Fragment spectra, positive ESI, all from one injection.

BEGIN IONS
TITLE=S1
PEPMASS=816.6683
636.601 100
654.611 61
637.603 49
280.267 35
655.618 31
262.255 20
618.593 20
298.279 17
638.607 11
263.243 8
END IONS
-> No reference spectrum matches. No formula scored well. Mass differences fit C6H10O5 to 654.611, C6H12O6 to 636.601. tR 11.4 min.

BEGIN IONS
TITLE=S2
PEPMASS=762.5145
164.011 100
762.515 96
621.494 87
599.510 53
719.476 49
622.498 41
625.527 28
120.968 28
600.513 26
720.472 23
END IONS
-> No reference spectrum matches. No formula scored well. Mass differences fit C3H6 to 720.472, C2H8NO4P to 621.494. tR 11.5 min.

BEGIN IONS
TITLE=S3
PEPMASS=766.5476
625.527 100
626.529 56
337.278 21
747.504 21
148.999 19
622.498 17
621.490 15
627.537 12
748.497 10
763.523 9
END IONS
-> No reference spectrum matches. No formula scored well. Mass differences fit C2H8NO4P to 625.527. tR 11.8 min.

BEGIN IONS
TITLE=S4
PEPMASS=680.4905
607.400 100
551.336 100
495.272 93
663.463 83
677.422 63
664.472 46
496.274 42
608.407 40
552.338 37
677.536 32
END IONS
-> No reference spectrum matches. Candidate ion formulas, none certain: C42H66NO6+ (score 0.55, explains 64%). The first would be C42H62O6 as [M+NH4]+. Assuming C42H66NO6+: fragment formulas: 663.463 C42H63O6+, 607.400 C38H55O6+, 551.336 C34H47O6+, 495.272 C30H39O6+. Mass differences fit NH3 to 663.463. tR 11.9 min.

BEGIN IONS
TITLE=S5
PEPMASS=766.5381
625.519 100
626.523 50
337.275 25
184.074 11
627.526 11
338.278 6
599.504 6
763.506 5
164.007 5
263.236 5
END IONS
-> The ion is C43H77NO8P+. tR 13.1 min.

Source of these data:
Source given for the study: food metagenome
Acquired on: maXis
This injection: extract: ethanol-water (19:1); food category: food_source_plant; material: Pine_nuts_Pignolias; method: C18 reverse phase UHPLC, ESI positive, Bruker maXis impact HD; setting: solid material, frozen
Title: GFOP - Food - Beverage - Data set 1
